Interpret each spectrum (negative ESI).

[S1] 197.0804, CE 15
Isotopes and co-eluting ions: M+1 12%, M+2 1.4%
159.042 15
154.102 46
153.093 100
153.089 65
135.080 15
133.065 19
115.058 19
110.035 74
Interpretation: C10H13O4-; most likely C10H14O4 as [M-H]-. No structure assigned. Retention time: 3.6 min.

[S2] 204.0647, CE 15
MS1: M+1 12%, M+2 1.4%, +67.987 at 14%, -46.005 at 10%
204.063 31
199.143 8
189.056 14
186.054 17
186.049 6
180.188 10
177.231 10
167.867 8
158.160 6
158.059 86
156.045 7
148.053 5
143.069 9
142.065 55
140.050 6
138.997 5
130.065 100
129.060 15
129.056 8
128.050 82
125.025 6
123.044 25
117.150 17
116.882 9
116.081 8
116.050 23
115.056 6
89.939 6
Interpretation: Composition C11H10NO3-; not identified further. A better scan would help confirm this. Retention time: 3.4 min.
Peak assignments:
- m/z 156.045 C10H6NO- loss of CH4O2
- m/z 142.065 C10H8N- loss of CH2O3
- m/z 140.050 C10H6N- loss of CH2O2 + H2O
- m/z 130.065 C9H8N- loss of C2H2O3
- m/z 128.050 C9H6N- loss of C2H4O3
- m/z 125.025 C6H5O3- loss of C5H5N
- m/z 116.050 C8H6N- loss of C3H4O3
- m/z 115.056 C9H7- loss of C2H3NO3

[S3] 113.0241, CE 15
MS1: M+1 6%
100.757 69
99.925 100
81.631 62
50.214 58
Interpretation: Best ion formula, uncertain: C5H5O3-. May be an in-source fragment. Much of the strong signal is not assigned to this ion. Retention time: 3.9 min.

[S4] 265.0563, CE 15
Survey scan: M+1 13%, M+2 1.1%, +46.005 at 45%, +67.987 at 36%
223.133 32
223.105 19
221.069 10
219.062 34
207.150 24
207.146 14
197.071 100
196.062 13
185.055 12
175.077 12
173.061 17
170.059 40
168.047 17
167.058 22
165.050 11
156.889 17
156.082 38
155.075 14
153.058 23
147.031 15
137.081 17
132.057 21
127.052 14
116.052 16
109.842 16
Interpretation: Unknown. Retention time: 3.8 min.

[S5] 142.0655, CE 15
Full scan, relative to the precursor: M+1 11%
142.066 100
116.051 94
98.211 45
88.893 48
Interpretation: C10H8N-; most likely C10H9N as [M-H]-. No structure assigned. A better scan would help confirm this. Retention time: 3.8 min.
Peak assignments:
- m/z 142.066 precursor
- m/z 116.051 C8H6N- loss of C2H2

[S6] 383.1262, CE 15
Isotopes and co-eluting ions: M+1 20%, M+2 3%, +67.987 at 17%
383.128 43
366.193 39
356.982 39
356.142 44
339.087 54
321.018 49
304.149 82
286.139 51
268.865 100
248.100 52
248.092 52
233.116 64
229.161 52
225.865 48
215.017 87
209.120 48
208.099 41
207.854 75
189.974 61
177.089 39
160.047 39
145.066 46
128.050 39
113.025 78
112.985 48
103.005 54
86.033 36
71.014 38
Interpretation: No annotation. Retention time: 3.6 min.

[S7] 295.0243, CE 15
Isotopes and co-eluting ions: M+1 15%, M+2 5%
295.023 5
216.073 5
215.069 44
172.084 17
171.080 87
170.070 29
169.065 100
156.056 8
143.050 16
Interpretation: Best ion formula, uncertain: C11H12NaO6S-. This ion alone may not settle the call. Retention time: 3.9 min.
Peak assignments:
- m/z 295.023 precursor
- m/z 215.069 C11H12NaO3- loss of SO3
- m/z 171.080 C10H12NaO- loss of CO5S
- m/z 169.065 C10H10NaO- loss of CH2O5S
- m/z 143.050 C10H7O- loss of CH5NaO5S

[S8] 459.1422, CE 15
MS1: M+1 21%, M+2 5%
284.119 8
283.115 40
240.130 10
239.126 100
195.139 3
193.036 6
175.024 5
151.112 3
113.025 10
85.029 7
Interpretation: Not annotated. Retention time: 3.9 min.

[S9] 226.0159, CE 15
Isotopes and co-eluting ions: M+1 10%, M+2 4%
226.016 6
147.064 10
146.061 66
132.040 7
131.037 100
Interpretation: C9H8NO4S-; most likely C9H9NO4S as [M-H]-. No structure assigned. Retention time: 3.6 min.
Peak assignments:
- m/z 226.016 precursor
- m/z 146.061 C9H8NO- loss of SO3
Candidates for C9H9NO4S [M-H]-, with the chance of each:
- Cn1ccc2cc(OS(=O)(=O)O)ccc21 (in silico) 0.08
- Cn1cc(OS(=O)(=O)O)c2ccccc21 (in silico) 0.04
- other 0.88

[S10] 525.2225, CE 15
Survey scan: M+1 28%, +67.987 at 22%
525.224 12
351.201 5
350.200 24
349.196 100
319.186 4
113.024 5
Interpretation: C28H33N2O8-; most likely C28H34N2O8 as [M-H]-. No structure assigned. Retention time: 3.4 min.
Peak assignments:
- m/z 525.224 precursor
- m/z 113.024 C5H5O3-
Candidates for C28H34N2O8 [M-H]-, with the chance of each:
- CCCCc1ccc(OC2OC(C(=O)O)C(O)C(O)C2O)c(-c2nc3ccc(CCCC)cc3c(=O)[nH]2)c1 0.36
- other 0.64

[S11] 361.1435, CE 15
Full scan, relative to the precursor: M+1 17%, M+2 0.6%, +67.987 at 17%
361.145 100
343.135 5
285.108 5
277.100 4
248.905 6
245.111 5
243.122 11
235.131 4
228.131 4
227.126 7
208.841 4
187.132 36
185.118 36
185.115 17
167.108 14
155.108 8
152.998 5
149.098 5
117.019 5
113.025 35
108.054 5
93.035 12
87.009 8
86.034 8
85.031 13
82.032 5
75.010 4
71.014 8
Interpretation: Neutral losses: H2O to 343.135. Retention time: 3.5 min.

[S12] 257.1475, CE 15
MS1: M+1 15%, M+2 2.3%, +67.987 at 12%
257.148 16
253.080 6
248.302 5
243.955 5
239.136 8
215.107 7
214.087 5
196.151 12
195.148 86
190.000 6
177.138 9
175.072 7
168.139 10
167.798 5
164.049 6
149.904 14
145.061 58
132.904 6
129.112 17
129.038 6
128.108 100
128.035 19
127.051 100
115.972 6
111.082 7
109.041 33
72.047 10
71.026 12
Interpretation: Unknown. Retention time: 3.7 min.

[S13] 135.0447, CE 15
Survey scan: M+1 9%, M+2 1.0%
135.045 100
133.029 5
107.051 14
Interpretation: C8H7O2-; most likely C8H8O2 as [M-H]-. No structure assigned. A better scan would help confirm this. Retention time: 3.6 min.
Peak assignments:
- m/z 135.045 precursor
- m/z 107.051 C7H7O- loss of CO
Candidates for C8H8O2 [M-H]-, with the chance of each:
- Phenylacetic acid, O=C(O)Cc1ccccc1 0.37
- 3-hydroxy-2-methylcyclohepta-2,4,6-trien-1-one, Cc1c(O)ccccc1=O 0.14
- Benzyl formate, O=COCc1ccccc1 0.04
- other 0.45

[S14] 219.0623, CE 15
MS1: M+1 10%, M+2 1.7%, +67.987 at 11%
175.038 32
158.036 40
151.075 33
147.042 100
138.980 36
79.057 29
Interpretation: C10H12NaO4-; most likely C10H14O4 as [M+Na-2H]-. No structure assigned. This ion alone may not settle the call. Retention time: 3.6 min.
Peak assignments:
- m/z 175.038 C8H8NaO3- loss of C2H4O
- m/z 147.042 C7H8NaO2- loss of C3H4O2

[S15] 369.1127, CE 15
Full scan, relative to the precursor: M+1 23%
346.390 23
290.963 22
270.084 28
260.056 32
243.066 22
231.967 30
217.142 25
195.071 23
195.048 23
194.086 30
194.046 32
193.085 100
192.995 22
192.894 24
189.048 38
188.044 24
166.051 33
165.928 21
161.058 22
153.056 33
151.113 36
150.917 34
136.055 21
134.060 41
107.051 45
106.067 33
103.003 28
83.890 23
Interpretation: Neutral losses: C6H12O6 to 189.048. Formula candidates: C16H21N2O6S- (73% of fragment height). Retention time: 3.4 min.

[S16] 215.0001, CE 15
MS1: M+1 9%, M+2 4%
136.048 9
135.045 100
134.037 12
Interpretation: C8H7O5S-; most likely C8H8O5S as [M-H]-. No structure assigned. A better scan would help confirm this. Retention time: 3.6 min.
Peak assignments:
- m/z 135.045 C8H7O2- loss of SO3
Candidates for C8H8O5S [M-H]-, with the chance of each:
- (5-ethenyl-2-hydroxyphenyl)oxidanesulfonic acid, C=Cc1ccc(O)c(OS(=O)(=O)O)c1 0.19
- (4-ethenyl-2-hydroxyphenyl) hydrogen sulfate, C=Cc1ccc(OS(=O)(=O)O)c(O)c1 (in silico) 0.04
- other 0.77

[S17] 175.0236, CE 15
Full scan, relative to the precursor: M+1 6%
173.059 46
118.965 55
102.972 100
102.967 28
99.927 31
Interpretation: Best ion formula, uncertain: C6H7O6-. May be an in-source fragment. Much of the strong signal is not assigned to this ion. Retention time: 3.9 min.

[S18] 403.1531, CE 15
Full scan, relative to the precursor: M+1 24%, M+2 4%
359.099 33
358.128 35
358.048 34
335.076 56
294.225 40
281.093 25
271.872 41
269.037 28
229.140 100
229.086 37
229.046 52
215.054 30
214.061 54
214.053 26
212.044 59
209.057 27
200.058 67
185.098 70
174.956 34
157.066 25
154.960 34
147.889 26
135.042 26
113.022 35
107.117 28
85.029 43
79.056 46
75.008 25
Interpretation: No confident match or formula. Retention time: 3.5 min.

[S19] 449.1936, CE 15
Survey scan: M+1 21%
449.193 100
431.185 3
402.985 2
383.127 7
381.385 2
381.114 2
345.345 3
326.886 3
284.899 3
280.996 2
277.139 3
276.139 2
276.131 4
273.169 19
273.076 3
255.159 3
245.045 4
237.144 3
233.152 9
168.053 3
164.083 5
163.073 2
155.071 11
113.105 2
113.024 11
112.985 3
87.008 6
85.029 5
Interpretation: Neutral losses: H2O to 431.185. Formula candidates: C22H29N2O8- (85% of fragment height). Retention time: 3.5 min.

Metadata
MS platform: Waters SYNAPT G2-S
